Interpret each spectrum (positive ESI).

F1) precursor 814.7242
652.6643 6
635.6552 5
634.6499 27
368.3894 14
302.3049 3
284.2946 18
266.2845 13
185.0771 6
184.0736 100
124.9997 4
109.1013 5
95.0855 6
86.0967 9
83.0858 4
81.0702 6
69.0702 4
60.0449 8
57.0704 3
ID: Fragments with one fitting formula: 109.1013 C8H13+, 95.0855 C7H11+, 86.0967 C5H12N+, 81.0702 C6H9+, 60.0449 C2H6NO+. No formula scored well. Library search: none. Elutes at 6.1 min.

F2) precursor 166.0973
166.0978 33 C8H12N3O+ (precursor)
148.0869 8 C8H10N3+
138.1022 4 C7H12N3+
125.9724 7
125.0823 100
124.0871 99 C6H10N3+
122.0714 47 C6H8N3+
107.0607 8 C6H7N2+
102.9563 7
84.9457 5
83.0605 21 C4H7N2+
ID: Likely formula C8H11N3O ([M+H]+, ion C8H12N3O+). Elutes at 6.1 min.
Chance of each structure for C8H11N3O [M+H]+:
N-[(2-methylpyrimidin-4-yl)methyl]acetamide, CC(=O)NCc1ccnc(C)n1 0.05
CC(=O)Cc1cnc(C)nc1N (in silico) 0.05
Cc1ncc(CCC=O)c(N)n1 (in silico) 0.03
not listed 0.87

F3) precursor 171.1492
171.1495 100 C9H19N2O+ (precursor)
89.0711 80 C3H9N2O+
83.0858 16 C6H11+
72.0448 51 C3H6NO+
55.0547 7 C4H7+
ID: Likely formula C9H18N2O ([M+H]+, ion C9H19N2O+). Elutes at 6.1 min.
Chance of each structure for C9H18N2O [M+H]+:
3-Cyclohexyl-1,1-dimethylurea, CN(C)C(=O)NC1CCCCC1 0.28
not listed 0.72

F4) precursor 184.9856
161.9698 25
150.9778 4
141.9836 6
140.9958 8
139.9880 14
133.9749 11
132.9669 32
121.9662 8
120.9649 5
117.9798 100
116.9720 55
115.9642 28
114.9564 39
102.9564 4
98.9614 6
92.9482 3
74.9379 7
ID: Likely inorganic or metal-containing ion. Elutes at 6.1 min.

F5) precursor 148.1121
148.1122 16 C10H14N+ (precursor)
124.9681 10
123.9645 66
107.0605 4
106.0733 4
105.9538 6
105.0700 100 C8H9+
67.0295 16
64.9277 14
ID: Ion formula C10H14N+; adduct and structure open. This scan alone may not settle the call. Elutes at 6.1 min.

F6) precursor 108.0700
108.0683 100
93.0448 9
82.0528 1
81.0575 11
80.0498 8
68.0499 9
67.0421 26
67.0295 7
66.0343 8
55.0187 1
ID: Fragments with one fitting formula: 93.0448 C5H5N2+, 80.0498 C5H6N+, 68.0499 C4H6N+, 67.0295 C3H3N2+, 66.0343 C4H4N+. No formula scored well. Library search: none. Elutes at 6.2 min.

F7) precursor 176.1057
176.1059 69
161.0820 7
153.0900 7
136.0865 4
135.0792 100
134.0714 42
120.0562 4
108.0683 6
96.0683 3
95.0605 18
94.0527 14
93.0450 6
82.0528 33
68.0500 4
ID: Fragments with one fitting formula: 134.0714 C7H8N3+. No formula scored well. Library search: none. Elutes at 6.2 min.

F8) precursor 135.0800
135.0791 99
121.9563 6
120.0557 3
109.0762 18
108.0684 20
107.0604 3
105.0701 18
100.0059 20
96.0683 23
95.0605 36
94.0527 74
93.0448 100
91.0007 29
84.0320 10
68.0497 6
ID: Precursor loses HCN to 108.0684, CH2O to 105.0701. Fragments with one fitting formula: 105.0701 C8H9+, 95.0605 C5H7N2+, 93.0448 C5H5N2+, 68.0497 C4H6N+. No formula scored well. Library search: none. Elutes at 6.2 min.

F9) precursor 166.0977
166.0977 35 C8H12N3O+ (precursor)
148.0869 7 C8H10N3+
138.1024 5 C7H12N3+
125.9726 4
125.0823 57
124.0870 100 C6H10N3+
123.0751 4
123.0666 3
122.0714 53 C6H8N3+
107.0604 8 C6H7N2+
102.9563 4
83.0606 21 C4H7N2+
ID: Likely formula C8H11N3O ([M+H]+, ion C8H12N3O+). Elutes at 6.3 min.
Chance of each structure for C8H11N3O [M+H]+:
N-[(2-methylpyrimidin-4-yl)methyl]acetamide, CC(=O)NCc1ccnc(C)n1 0.05
CC(=O)Cc1cnc(C)nc1N (in silico) 0.05
Cc1ncc(CCC=O)c(N)n1 (in silico) 0.03
not listed 0.87

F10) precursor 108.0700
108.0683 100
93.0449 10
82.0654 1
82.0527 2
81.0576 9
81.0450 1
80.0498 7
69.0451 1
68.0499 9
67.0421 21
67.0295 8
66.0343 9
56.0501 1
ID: Fragments with one fitting formula: 93.0449 C5H5N2+, 81.0450 C4H5N2+, 80.0498 C5H6N+, 68.0499 C4H6N+, 67.0295 C3H3N2+, 66.0343 C4H4N+. No formula scored well. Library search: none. Elutes at 6.3 min.

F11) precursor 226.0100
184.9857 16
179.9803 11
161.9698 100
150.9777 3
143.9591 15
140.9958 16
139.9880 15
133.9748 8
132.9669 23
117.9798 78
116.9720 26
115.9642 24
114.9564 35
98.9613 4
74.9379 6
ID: Likely inorganic or metal-containing ion. Elutes at 6.4 min.

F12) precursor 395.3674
395.3683 100 C29H47+ (precursor)
255.2140 8
227.2003 8
213.1632 8 C16H21+
201.1643 6 C15H21+
199.1481 8 C15H19+
187.1476 6 C14H19+
185.1340 6
173.1325 30 C13H17+
166.8536 6
161.1326 11 C12H17+
159.1168 59 C12H15+
147.1167 36 C11H15+
145.1015 63 C11H13+
133.1010 46 C10H13+
131.0853 24 C10H11+
123.1171 8 C9H15+
121.1012 14 C9H13+
119.0860 20 C9H11+
117.0703 8 C9H9+
109.1010 26 C8H13+
107.0854 6 C8H11+
105.0699 10 C8H9+
97.1014 13 C7H13+
95.0856 40 C7H11+
93.0702 7 C7H9+
89.0596 24
87.0441 7
85.1013 29 C6H13+
83.0858 13 C6H11+
81.0702 68 C6H9+
71.0859 40 C5H11+
69.0703 22 C5H9+
67.0547 10 C5H7+
57.0704 13 C4H9+
57.0340 21
ID: Likely formula C29H50O2 ([M+H-2H2O]+, ion C29H47+). Elutes at 6.4 min.

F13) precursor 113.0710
113.0711 9 C5H9N2O+ (precursor)
96.0808 4
95.0606 5 C5H7N2+
83.0606 100 C4H7N2+
71.0608 9 C3H7N2+
70.0655 6 C4H8N+
58.0657 3
54.0344 12 C3H4N+
ID: Likely formula C5H8N2O ([M+H]+, ion C5H9N2O+). Elutes at 6.4 min.

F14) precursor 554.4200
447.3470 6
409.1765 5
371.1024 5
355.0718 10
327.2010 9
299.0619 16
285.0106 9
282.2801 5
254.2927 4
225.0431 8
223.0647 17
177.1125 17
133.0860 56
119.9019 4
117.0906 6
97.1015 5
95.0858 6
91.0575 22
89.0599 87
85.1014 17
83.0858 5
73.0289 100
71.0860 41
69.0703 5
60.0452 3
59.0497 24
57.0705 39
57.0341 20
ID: Fragments with one fitting formula: 133.0860 C6H13O3+, 95.0858 C7H11+, 89.0599 C4H9O2+, 85.1014 C6H13+, 83.0858 C6H11+, 73.0289 C3H5O2+, 71.0860 C5H11+, 59.0497 C3H7O+, 57.0705 C4H9+, 57.0341 C3H5O+. No formula scored well. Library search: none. Elutes at 6.5 min.

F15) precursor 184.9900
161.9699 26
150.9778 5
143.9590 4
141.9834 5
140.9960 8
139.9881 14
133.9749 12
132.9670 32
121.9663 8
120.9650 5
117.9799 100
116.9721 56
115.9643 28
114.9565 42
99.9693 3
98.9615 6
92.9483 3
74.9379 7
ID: Likely inorganic or metal-containing ion. Elutes at 6.5 min.

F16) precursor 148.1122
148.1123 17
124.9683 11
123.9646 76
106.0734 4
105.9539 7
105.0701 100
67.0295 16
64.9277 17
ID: Ion formula C10H14N+; adduct and structure open. This scan alone may not settle the call. Some main peaks are unassigned, so the spectrum may be mixed. Elutes at 6.5 min.

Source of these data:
Instrument: Q Exactive
Method: C18 positive ESI, Q Exactive
Run type: blank
Project: Amerindians UrbanizationGradient
